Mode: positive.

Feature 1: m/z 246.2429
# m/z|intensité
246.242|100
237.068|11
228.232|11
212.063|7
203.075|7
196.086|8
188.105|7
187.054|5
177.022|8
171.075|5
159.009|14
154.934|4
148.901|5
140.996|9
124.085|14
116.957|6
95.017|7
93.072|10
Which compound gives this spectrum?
Best ion formula, uncertain: C14H32NO2+. Observed at 234 s.

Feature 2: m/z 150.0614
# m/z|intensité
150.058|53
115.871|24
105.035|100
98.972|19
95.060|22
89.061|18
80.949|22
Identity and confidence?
No annotation. Observed at 242 s.

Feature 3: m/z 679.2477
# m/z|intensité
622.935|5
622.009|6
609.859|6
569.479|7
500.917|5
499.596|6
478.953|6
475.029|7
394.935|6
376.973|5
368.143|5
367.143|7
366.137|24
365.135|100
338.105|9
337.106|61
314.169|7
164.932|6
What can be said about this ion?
Unassigned. Observed at 132 s.

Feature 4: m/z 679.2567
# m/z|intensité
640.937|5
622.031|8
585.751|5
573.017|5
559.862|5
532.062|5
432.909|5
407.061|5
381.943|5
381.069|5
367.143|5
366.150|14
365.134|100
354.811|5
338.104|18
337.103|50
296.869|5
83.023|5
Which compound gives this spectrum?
Fragments with one fitting formula: 83.023 C3H3N2O+. Candidate ion formulas, none certain: C31H44NaO15+ (55% of fragment height). Observed at 164 s.

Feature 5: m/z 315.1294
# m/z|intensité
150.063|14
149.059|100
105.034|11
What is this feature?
Candidate ion formulas, none certain: C12H19N4O6+ (80% of fragment height). Observed at 135 s.

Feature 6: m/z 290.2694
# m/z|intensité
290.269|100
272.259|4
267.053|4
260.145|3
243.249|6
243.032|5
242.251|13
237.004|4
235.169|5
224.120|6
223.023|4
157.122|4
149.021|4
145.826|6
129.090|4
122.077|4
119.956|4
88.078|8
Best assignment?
Best ion formula, uncertain: C16H36NO3+. Observed at 279 s.

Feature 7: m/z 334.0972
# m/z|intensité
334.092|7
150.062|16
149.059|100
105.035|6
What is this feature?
Unknown. Observed at 77 s.

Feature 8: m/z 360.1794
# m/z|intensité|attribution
342.941|6|
340.222|7|
325.851|10|
325.194|6|
320.930|7|
255.977|7|
249.139|8|
247.933|7|
237.977|8|
213.155|11|
193.987|10|
167.023|7|
165.077|7|
164.078|9|
163.074|100|C10H11O2+
163.018|7|
163.001|7|
105.030|6|
Annotation?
Ion formula C20H26NO5+; adduct and structure open. A better scan would help confirm this. Estimated probability 0.92. Observed at 41 s.

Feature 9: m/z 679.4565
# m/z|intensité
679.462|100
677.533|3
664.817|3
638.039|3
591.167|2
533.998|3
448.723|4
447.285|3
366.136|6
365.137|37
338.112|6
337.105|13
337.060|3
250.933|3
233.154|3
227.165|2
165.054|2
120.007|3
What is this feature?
Best ion formula, uncertain: C33H68NaO12+. This ion alone may not settle the call. Observed at 306 s.

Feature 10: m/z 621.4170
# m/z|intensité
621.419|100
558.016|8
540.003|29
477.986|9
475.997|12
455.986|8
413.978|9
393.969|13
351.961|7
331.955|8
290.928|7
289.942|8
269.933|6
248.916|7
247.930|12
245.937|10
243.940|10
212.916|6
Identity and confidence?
Ion formula C30H62NaO11+; adduct and structure open. This ion alone may not settle the call. Observed at 290 s.

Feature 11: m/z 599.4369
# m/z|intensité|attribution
425.313|12|C21H45O8+
349.255|7|
341.302|9|
338.105|10|
337.092|11|
316.181|7|
301.084|7|
291.209|8|C22H27+
283.151|7|
233.175|53|C12H25O4+
218.969|9|
218.184|8|
207.993|9|
175.133|69|C9H19O3+
117.092|100|C6H13O2+
101.095|14|C6H13O+
101.064|7|
87.046|6|
Annotation?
[M+H]+ of C30H62O11; best candidate, uncertain: PPG (10), CC(O)COC(C)COC(C)COC(C)COC(C)COC(C)COC(C)COC(C)COC(C)COC(C)CO. Likely class: Organooxygen compounds. Estimated probability 0.63. Observed at 291 s.
Chance of each structure for C30H62O11 [M+H]+: PPG (10), CC(O)COC(C)COC(C)COC(C)COC(C)COC(C)COC(C)COC(C)COC(C)COC(C)CO: 63% | CC(O)COC(C)COC(C)COC(C)COC(C)COCC(C)OCC(C)OCC(C)OCC(C)OCC(C)O: 16% | other: 21%

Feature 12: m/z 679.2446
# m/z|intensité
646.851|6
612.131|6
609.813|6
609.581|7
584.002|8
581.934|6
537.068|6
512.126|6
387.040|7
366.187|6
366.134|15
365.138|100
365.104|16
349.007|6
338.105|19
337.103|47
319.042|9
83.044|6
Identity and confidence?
Best ion formula, uncertain: C35H35N8O5S+. Estimated probability 0.62. Observed at 81 s.
Chance of each structure for C35H34N8O5S [M+H]+: [C-]#[N+]C(=Cc1cc2c(s1)-c1ccc(N(C)CCOC(=O)NCc3ccc(COc4nc(N)nc5nc[nH]c45)cc3)cc1C2(C)C)C(=O)OC: 20% | COC(=O)C(C#N)=Cc1cc2c(s1)-c1ccc(N(C)CCOC(=O)NCc3ccc(COc4nc(N)nc5nc[nH]c45)cc3)cc1C2(C)C: 10% | other: 70%

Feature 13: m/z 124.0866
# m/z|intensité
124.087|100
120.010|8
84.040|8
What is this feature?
Ion formula C6H10N3+; adduct and structure open. A better scan would help confirm this. Observed at 283 s.

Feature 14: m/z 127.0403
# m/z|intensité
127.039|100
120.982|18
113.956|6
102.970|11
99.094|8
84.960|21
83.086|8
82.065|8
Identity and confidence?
Reads as inorganic or metal-containing ion. A better scan would help confirm this. Estimated probability 0.71. Observed at 161 s.

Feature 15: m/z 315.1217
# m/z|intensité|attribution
150.063|12|
149.059|100|C9H9O2+ (*CCOC(=O)c1ccccc1)
105.034|14|C7H5O+ benzoyl
Best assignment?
Likely Diethylene glycol dibenzoate, O=C(OCCOCCOC(=O)c1ccccc1)c1ccccc1 (C18H18O5, [M+H]+). Estimated probability 0.84. Observed at 35 s.
Chance of each structure for C18H18O5 [M+H]+: Diethylene glycol dibenzoate, O=C(OCCOCCOC(=O)c1ccccc1)c1ccccc1: 84% | other: 16%

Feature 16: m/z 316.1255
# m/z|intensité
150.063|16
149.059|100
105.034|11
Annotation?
[M+H]+ of C18H18O5; best candidate, uncertain: Diethylene glycol dibenzoate, O=C(OCCOCCOC(=O)c1ccccc1)c1ccccc1. The selected precursor is its M+1 isotope peak. Estimated probability 0.64. Observed at 205 s.

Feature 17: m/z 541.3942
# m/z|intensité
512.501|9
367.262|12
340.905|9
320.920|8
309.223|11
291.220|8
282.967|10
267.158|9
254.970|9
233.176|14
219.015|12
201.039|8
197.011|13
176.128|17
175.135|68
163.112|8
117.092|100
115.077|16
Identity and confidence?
Ion formula C27H57O10+; adduct and structure open. A better scan would help confirm this. Observed at 272 s.

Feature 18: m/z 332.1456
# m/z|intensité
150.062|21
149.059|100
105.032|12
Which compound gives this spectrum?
Candidate ion formulas, none certain: C13H22N3O7+ (55% of fragment height). Observed at 74 s.

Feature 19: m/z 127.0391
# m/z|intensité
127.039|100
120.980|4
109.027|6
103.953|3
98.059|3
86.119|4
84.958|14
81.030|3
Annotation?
Best ion formula, uncertain: C6H7O3+. Observed at 38 s.

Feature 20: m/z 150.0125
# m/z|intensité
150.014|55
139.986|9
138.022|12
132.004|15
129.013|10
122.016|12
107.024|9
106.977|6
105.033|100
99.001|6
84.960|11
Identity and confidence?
Neutral losses: CO to 122.016. Candidate ion formulas, none certain: C6H4N3S+ (33% of fragment height). Observed at 114 s.

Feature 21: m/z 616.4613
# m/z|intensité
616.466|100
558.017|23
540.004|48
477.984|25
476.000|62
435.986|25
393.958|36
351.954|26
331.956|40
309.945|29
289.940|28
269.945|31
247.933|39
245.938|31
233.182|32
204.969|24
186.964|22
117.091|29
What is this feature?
Ion formula C30H66NO11+; adduct and structure open. A better scan would help confirm this. Much of the strong signal is not assigned to this ion. Observed at 290 s.

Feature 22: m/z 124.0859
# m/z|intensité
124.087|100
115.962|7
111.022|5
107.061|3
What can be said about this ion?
Best ion formula, uncertain: C6H10N3+. A better scan would help confirm this. Observed at 220 s.

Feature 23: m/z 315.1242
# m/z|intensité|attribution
150.062|13|
149.060|100|C9H9O2+ (*CCOC(=O)c1ccccc1)
105.034|12|C7H5O+ benzoyl
Which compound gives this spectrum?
Likely Diethylene glycol dibenzoate, O=C(OCCOCCOC(=O)c1ccccc1)c1ccccc1 (C18H18O5, [M+H]+). Estimated probability 0.84. Observed at 140 s.
Chance of each structure for C18H18O5 [M+H]+: Diethylene glycol dibenzoate, O=C(OCCOCCOC(=O)c1ccccc1)c1ccccc1: 84% | other: 16%

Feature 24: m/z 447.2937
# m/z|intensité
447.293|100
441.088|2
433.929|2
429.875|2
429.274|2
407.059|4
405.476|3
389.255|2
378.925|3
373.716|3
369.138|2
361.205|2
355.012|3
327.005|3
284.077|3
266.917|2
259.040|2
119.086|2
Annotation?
Best ion formula, uncertain: C21H44NaO8+. This ion alone may not settle the call. Observed at 232 s.

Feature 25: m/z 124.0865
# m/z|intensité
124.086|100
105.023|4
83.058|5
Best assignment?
Ion formula C6H10N3+; adduct and structure open. A better scan would help confirm this. Observed at 244 s.

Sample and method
MS platform: impact
Run details: method: C18 reverse phase, ESI positive, Maxis Impact HD; run type: blank
Dataset: Malawi Legume Study
Repository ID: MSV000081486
